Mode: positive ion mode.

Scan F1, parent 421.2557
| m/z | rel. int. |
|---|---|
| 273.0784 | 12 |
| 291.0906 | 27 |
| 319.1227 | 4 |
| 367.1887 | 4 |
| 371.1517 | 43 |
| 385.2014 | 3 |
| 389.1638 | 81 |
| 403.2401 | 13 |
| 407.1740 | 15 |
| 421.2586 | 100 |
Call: Tentative composition C22H38NaO6+. A better scan would help confirm this. Some main peaks are unassigned, so the spectrum may be mixed. The spectrum may be mixed. Retention time: 10.5 min. Energy setting: 32.

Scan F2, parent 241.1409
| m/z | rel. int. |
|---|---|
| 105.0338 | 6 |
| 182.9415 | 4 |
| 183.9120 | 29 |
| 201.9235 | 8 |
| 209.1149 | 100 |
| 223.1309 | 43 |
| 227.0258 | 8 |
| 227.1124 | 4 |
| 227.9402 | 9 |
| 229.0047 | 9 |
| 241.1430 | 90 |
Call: Losses from the precursor: H2O to 223.1309, CH4O to 209.1149. Formula candidates: C11H22NaO4+ 0.28. Retention time: 10.5 min. Energy setting: 32.

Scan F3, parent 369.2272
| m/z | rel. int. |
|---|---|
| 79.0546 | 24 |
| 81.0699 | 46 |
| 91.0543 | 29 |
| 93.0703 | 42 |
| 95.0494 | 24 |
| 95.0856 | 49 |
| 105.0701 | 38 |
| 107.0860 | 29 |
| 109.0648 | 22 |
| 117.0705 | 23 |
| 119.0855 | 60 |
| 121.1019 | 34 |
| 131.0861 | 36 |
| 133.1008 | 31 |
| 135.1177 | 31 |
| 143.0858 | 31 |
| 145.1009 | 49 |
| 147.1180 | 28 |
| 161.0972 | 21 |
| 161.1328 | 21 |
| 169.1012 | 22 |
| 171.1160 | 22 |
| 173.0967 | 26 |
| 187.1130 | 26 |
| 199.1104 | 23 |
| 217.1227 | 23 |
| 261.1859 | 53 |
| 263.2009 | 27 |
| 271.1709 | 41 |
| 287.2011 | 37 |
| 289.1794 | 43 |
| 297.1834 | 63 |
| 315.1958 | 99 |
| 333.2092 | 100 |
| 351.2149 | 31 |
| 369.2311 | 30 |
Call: Likely formula C20H32O6 ([M+H]+, ion C20H33O6+). Retention time: 10.5 min. Energy setting: 32.
Peaks: 369.2311: C20H33O6+ (precursor); 315.1958: C20H27O3+ loss of 3 H2O; 289.1794: C18H25O3+ loss of C2H8O3; 287.2011: C19H27O2+ loss of CH6O4; 263.2009: C17H27O2+ loss of C3H6O4; 261.1859: C17H25O2+ loss of C3H8O4; 173.0967: C12H13O+ loss of C8H20O5; 171.1160: C13H15+ loss of C7H18O6; 169.1012: C13H13+; 161.1328: C12H17+; 161.0972: C11H13O+; 145.1009: C11H13+; 143.0858: C11H11+; 135.1177: C10H15+; 133.1008: C10H13+; 131.0861: C10H11+; 121.1019: C9H13+; 119.0855: C9H11+; 117.0705: C9H9+; 109.0648: C7H9O+; 107.0860: C8H11+; 105.0701: C8H9+; 95.0856: C7H11+; 95.0494: C6H7O+; 93.0703: C7H9+; 91.0543: C7H7+; 81.0699: C6H9+; 79.0546: C6H7+

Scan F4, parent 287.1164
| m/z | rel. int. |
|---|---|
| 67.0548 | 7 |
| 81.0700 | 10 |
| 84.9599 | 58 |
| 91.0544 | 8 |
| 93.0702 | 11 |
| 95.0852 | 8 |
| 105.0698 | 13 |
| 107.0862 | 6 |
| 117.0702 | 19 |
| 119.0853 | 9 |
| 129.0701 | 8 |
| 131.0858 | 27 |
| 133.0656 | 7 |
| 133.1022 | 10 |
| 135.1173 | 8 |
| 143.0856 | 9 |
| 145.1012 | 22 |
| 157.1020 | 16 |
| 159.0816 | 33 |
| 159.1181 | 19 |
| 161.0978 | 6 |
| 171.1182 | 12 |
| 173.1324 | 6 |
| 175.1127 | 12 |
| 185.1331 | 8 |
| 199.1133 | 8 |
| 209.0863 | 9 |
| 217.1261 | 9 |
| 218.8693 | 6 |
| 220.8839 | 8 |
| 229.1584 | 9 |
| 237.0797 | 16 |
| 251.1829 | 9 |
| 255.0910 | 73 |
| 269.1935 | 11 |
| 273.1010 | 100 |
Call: Losses from the precursor: CH4O to 255.0910. Small ions: 145.1012 C11H13+, 143.0856 C11H11+, 135.1173 C10H15+, 131.0858 C10H11+, 129.0701 C10H9+, 119.0853 C9H11+, 117.0702 C9H9+, 107.0862 C8H11+, 105.0698 C8H9+, 95.0852 C7H11+, 93.0702 C7H9+, 91.0544 C7H7+, 81.0700 C6H9+, 67.0548 C5H7+. The spectrum may be mixed. Retention time: 10.5 min. Energy setting: 32.

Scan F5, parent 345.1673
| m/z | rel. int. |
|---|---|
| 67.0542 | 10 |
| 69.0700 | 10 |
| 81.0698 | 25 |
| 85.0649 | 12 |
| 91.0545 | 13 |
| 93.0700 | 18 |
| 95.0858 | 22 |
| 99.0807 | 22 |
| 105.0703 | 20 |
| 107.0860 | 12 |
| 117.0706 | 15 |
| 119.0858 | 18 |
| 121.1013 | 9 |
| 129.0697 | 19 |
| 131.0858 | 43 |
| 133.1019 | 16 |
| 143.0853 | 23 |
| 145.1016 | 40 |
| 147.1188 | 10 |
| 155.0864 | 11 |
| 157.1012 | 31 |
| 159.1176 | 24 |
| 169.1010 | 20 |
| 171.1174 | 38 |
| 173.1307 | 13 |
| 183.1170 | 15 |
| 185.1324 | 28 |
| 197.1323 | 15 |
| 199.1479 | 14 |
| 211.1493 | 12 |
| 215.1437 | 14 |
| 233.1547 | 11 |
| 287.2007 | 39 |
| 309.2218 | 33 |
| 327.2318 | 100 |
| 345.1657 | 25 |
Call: Small ions: 171.1174 C13H15+, 169.1010 C13H13+, 157.1012 C12H13+, 145.1016 C11H13+, 143.0853 C11H11+, 133.1019 C10H13+, 131.0858 C10H11+, 129.0697 C10H9+, 121.1013 C9H13+, 119.0858 C9H11+, 117.0706 C9H9+, 107.0860 C8H11+, 105.0703 C8H9+, 99.0807 C6H11O+, 95.0858 C7H11+, 93.0700 C7H9+, 91.0545 C7H7+, 85.0649 C5H9O+, 81.0698 C6H9+, 69.0700 C5H9+, 67.0542 C5H7+. The spectrum may be mixed. Retention time: 10.5 min. Energy setting: 32.

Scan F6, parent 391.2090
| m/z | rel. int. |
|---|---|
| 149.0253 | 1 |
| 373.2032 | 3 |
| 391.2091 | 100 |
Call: Tentative composition C20H32NaO6+. A better scan would help confirm this. Retention time: 10.5 min. Energy setting: 32.

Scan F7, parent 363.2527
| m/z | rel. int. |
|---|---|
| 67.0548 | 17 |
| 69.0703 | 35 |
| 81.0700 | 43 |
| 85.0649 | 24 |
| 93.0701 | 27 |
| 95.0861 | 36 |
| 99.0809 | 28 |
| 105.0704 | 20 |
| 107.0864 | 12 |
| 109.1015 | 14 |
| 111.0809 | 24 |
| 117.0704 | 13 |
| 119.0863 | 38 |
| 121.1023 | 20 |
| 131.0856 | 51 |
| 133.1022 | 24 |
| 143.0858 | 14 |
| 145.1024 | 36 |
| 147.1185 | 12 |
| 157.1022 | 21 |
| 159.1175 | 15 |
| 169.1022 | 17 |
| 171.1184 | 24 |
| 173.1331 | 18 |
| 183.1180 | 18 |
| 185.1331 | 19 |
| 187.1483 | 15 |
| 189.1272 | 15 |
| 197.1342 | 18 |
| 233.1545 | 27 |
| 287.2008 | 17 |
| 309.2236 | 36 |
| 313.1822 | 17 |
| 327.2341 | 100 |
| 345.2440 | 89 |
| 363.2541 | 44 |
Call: Composition C22H35O4+; not identified further. Retention time: 10.5 min. Energy setting: 32.
Peaks: 363.2541: C22H35O4+ (precursor); 345.2440: C22H33O3+ loss of H2O; 287.2008: C19H27O2+ loss of C3H8O2; 233.1545: C15H21O2+ loss of C7H14O2; 189.1272: C13H17O+ loss of C9H18O3; 187.1483: C14H19+ loss of C8H16O4; 185.1331: C14H17+ loss of C8H18O4; 173.1331: C13H17+ loss of C9H18O4; 169.1022: C13H13+ loss of C9H22O4; 159.1175: C12H15+; 157.1022: C12H13+; 143.0858: C11H11+; 133.1022: C10H13+; 131.0856: C10H11+; 119.0863: C9H11+; 117.0704: C9H9+; 111.0809: C7H11O+; 109.1015: C8H13+; 107.0864: C8H11+; 105.0704: C8H9+; 99.0809: C6H11O+; 95.0861: C7H11+; 93.0701: C7H9+; 85.0649: C5H9O+; 81.0700: C6H9+; 69.0703: C5H9+; 67.0548: C5H7+

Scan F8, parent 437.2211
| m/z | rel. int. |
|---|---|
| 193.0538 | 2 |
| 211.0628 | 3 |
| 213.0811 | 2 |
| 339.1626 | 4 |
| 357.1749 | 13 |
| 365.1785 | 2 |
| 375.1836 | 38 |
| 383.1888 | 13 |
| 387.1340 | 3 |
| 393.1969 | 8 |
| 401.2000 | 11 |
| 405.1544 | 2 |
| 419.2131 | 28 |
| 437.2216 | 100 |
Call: Losses from the precursor: 2 H2O to 401.2000, 3 H2O to 383.1888. Retention time: 10.5 min. Energy setting: 32.

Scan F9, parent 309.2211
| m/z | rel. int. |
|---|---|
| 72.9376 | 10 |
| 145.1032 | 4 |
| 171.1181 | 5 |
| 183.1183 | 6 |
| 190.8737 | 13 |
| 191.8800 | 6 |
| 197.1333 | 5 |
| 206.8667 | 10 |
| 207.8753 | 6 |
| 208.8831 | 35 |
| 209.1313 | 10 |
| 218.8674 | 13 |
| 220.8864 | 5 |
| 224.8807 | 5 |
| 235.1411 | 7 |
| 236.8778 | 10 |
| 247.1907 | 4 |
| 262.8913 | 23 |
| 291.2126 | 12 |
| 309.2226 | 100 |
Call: Tentative composition C22H29O+. Possibly formed in the source. The spectrum may be mixed. Retention time: 10.5 min. Energy setting: 32.

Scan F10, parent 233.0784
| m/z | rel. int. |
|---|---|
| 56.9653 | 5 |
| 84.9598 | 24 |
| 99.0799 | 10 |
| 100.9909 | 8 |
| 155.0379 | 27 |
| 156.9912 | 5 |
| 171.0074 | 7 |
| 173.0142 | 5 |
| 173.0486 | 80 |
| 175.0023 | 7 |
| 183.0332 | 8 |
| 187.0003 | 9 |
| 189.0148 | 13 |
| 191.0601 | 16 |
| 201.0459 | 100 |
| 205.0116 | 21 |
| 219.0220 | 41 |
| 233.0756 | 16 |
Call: Tentative composition C11H14NaO4+. This spectrum alone may not be enough to confirm it. Some main peaks are unassigned, so the spectrum may be mixed. The spectrum may be mixed. Retention time: 10.5 min. Energy setting: 32.

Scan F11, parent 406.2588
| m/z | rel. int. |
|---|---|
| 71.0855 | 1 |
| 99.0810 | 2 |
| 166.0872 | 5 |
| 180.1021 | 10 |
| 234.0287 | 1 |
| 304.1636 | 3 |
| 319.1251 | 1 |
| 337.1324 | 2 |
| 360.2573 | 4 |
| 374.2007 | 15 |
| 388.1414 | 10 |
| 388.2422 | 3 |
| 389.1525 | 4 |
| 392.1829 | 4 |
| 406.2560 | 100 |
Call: Small ions: 99.0810 C6H11O+, 71.0855 C5H11+. The spectrum may be mixed. Retention time: 10.5 min. Energy setting: 32.

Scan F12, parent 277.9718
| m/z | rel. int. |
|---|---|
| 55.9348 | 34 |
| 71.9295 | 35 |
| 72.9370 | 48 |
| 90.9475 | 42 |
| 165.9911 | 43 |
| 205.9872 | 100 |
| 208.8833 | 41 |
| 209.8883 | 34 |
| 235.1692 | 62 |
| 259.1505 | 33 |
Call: Reads as inorganic or metal-containing ion. A better scan would help confirm this. Retention time: 10.5 min. Energy setting: 32.

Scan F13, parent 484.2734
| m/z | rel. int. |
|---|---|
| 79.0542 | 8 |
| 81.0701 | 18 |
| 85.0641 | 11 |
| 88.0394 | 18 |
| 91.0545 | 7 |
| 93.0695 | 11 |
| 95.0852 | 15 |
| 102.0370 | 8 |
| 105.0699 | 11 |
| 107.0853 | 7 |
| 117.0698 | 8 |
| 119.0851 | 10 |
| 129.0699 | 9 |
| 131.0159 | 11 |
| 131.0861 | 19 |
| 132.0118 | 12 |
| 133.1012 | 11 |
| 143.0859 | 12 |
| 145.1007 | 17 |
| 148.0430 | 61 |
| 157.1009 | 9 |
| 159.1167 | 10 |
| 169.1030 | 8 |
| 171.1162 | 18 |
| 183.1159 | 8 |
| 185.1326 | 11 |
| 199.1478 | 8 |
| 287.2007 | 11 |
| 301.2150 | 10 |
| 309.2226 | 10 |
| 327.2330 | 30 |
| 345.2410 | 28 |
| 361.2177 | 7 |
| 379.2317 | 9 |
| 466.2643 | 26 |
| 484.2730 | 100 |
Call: Likely formula C25H41NO6S ([M+H]+, ion C25H42NO6S+). Retention time: 10.5 min. Energy setting: 32.
Peaks: 484.2730: C25H42NO6S+ (precursor); 466.2643: C25H40NO5S+ loss of H2O; 379.2317: C22H35O3S+ loss of C3H7NO3; 327.2330: C22H31O2+ loss of C3H11NO4S; 309.2226: C22H29O+ loss of C3H13NO5S; 287.2007: C19H27O2+ loss of C6H15NO4S; 199.1478: C15H19+; 185.1326: C14H17+; 171.1162: C13H15+; 159.1167: C12H15+; 157.1009: C12H13+; 148.0430: C5H10NO2S+; 145.1007: C11H13+; 143.0859: C11H11+; 133.1012: C10H13+; 132.0118: C4H6NO2S+; 131.0861: C10H11+; 131.0159: C5H7O2S+; 129.0699: C10H9+; 119.0851: C9H11+; 117.0698: C9H9+; 107.0853: C8H11+; 105.0699: C8H9+; 102.0370: C4H8NS+; 95.0852: C7H11+; 93.0695: C7H9+; 91.0545: C7H7+; 88.0394: C3H6NO2+; 85.0641: C5H9O+; 81.0701: C6H9+; 79.0542: C6H7+

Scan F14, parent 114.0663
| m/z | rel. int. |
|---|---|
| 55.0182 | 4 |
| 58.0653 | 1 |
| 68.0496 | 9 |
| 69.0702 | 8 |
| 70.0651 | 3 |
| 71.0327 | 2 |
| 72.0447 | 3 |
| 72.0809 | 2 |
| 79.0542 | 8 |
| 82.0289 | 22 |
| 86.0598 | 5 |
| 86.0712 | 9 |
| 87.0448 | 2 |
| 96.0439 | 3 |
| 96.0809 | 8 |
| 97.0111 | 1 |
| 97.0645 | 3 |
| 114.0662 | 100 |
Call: Composition C4H8N3O+; not identified further. The spectrum may be mixed. Retention time: 10.5 min. Energy setting: 32.

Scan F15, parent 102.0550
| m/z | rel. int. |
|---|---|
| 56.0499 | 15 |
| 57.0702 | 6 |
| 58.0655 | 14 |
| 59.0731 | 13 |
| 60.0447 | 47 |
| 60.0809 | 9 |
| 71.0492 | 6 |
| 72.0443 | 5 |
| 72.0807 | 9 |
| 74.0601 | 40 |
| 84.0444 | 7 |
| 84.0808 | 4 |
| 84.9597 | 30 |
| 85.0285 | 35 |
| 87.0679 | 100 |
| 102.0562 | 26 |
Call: Likely formula C4H7NO2 ([M+H]+, ion C4H8NO2+). The spectrum may be mixed. Retention time: 10.5 min. Energy setting: 32.
Possible structures for C4H7NO2 [M+H]+ (probability): Acetoacetamide, CC(=O)CC(N)=O (15%); other (85%)
Peaks: 102.0562: C4H8NO2+ (precursor); 85.0285: C4H5O2+ loss of NH3; 84.0444: C4H6NO+ loss of H2O; 74.0601: C3H8NO+ loss of CO; 72.0443: C3H6NO+ loss of CH2O; 60.0447: C2H6NO+ loss of C2H2O; 58.0655: C3H8N+ loss of CO2; 56.0499: C3H6N+ loss of CH2O2

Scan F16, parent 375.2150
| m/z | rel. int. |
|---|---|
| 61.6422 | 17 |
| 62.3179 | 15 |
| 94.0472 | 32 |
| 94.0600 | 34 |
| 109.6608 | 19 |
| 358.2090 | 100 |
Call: Composition C20H32NaO5+; not identified further. A better scan would help confirm this. Retention time: 10.6 min. Energy setting: 32.

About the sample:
Organism: Homo sapiens
Acquired on: Thermo Q Exactive HF-X Orbitrap
Study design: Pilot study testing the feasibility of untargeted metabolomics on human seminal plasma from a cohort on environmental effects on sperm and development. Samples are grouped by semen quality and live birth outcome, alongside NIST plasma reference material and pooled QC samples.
Sample metadata: clinical group: normal semen quality; birth outcome: Not-live birth; material: seminal plasma; seminal quality: NSQ; chromatography: Reversed phase; Acquity UPLC HSS T3 C18 (100 x 2.1mm, 1.8um)
Study: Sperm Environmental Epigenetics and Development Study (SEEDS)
